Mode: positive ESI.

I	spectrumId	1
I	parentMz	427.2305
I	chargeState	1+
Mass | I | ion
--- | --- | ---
269.1362 | 999 | C12H22NaO5+
287.1709 | 267 | 
128.9579 | 148 | 
409.1830 | 103 | 
141.1098 | 34 | 
111.1215 | 33 | 
410.3313 | 24 | 
251.2291 | 22 | 
367.0883 | 22 | 
END
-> Best ion formula, uncertain: C20H36NaO8+. Estimated probability 0.72. Retention time: 11.1 min.

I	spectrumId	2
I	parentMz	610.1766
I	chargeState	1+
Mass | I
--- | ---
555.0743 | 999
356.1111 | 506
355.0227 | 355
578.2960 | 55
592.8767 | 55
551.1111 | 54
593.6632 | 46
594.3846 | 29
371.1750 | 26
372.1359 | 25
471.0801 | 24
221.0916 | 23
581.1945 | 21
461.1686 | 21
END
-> Best ion formula, uncertain: C27H32NO15+. Some main peaks are unassigned, so the spectrum may be mixed. Retention time: 8.5 min.

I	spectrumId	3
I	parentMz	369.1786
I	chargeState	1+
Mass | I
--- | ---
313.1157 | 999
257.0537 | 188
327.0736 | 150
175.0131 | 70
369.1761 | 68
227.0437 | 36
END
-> Best ion formula, uncertain: C21H25N2O4+. A better scan would help confirm this. Retention time: 10.5 min.

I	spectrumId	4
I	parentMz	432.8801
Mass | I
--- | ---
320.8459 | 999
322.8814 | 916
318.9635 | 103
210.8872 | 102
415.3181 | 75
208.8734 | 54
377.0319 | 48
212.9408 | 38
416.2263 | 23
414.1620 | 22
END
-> Reads as inorganic or metal-containing ion. A better scan would help confirm this. Estimated probability 0.76. Retention time: 8.8 min.

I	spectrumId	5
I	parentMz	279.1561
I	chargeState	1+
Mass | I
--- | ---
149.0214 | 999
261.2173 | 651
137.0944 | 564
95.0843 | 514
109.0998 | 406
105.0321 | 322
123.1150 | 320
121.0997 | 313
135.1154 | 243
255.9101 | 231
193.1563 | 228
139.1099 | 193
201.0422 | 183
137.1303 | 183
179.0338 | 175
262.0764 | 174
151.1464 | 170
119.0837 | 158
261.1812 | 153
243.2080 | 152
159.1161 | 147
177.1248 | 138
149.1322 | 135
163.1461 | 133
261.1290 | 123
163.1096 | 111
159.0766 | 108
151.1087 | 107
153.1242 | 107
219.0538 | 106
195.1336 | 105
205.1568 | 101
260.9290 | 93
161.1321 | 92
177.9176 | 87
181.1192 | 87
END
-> Losses from the precursor: C2H2O3 to 205.1568, C3H2O3 to 193.1563. Low-mass fragments fit 159.0766 C6H11N2O3+, 149.1322 C11H17+. Formula: undetermined. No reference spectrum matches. Retention time: 10.5 min.

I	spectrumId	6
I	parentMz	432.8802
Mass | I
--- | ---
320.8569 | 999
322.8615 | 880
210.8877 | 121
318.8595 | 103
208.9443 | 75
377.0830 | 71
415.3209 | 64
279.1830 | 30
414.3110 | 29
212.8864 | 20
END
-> Reads as inorganic or metal-containing ion. A better scan would help confirm this. Estimated probability 0.73. Retention time: 11.0 min.

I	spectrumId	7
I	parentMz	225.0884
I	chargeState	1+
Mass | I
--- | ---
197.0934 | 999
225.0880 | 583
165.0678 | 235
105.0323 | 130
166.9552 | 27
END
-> Losses from the precursor: CO to 197.0934, C2H4O2 to 165.0678. Candidate ion formulas, none certain: C8H18O5P+ 0.36; C13H14NaO2+ 0.13. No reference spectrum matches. Retention time: 8.8 min.

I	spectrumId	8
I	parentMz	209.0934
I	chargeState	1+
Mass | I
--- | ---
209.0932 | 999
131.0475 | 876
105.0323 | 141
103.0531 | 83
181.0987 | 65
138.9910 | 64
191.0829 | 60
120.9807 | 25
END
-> Losses from the precursor: C6H6 to 131.0475. Candidate ion formulas, none certain: C13H14NaO+ 0.12. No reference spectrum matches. Retention time: 9.5 min.

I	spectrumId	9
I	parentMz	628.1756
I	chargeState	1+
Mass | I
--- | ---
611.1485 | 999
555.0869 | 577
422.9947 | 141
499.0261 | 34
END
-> Losses from the precursor: NH3 to 611.1485. Candidate ion formulas, none certain: C29H30N3O13+ 0.33. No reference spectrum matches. Retention time: 9.3 min.

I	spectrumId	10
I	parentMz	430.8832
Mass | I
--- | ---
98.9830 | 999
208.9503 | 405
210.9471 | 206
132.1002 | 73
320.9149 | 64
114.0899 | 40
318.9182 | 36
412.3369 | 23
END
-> Reads as inorganic or metal-containing ion. Estimated probability 0.80. Retention time: 10.0 min.

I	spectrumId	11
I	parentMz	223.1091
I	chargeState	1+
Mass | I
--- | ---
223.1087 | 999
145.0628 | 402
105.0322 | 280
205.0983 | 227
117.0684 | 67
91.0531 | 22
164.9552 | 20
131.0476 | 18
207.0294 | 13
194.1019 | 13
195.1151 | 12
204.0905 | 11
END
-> Losses from the precursor: H2O to 205.0983, C6H6 to 145.0628. Formula: undetermined. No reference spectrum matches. Retention time: 9.7 min.

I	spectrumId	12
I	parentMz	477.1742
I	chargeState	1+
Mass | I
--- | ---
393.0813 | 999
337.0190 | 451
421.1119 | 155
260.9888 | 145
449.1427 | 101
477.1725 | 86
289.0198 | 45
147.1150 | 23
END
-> Losses from the precursor: C2H4 to 449.1427, C4H8 to 421.1119. Candidate ion formulas, none certain: C24H29O10+ 0.45. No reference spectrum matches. Retention time: 10.4 min.

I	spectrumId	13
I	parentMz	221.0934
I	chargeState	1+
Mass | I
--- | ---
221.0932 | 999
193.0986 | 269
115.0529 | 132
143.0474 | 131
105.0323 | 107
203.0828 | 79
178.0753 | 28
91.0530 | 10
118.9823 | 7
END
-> Losses from the precursor: H2O to 203.0828, CO to 193.0986, C6H6 to 143.0474. Formula: undetermined. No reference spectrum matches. Retention time: 9.8 min.

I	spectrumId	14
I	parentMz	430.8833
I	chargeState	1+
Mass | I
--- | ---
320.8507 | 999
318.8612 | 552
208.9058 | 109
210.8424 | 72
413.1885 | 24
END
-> Reads as inorganic or metal-containing ion. A better scan would help confirm this. Estimated probability 0.78. Retention time: 8.9 min.

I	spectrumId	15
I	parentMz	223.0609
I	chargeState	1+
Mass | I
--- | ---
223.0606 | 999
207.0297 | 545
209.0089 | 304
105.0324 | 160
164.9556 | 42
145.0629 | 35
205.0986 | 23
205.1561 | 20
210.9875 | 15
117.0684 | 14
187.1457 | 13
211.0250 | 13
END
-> Reads as siloxane background ion. A better scan would help confirm this. Estimated probability 0.93. Retention time: 8.3 min.

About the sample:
Organism or sample type: Homo sapiens
Instrument: LTQ Orbitrap Velos
Study design: Human Calu-3 lung cells were infected with pandemic H1N1 influenza virus (Cal04) or mock-infected, and lipids were profiled over a time course. Five biological replicates per condition and time point were collected.
Material: cultured lung cells, lipid extract
Time: 7 h
Method: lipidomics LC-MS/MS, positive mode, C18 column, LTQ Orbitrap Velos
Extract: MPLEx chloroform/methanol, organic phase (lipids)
Treatment: pandemic H1N1 influenza virus (Cal04)
Strain: Calu-3
Project: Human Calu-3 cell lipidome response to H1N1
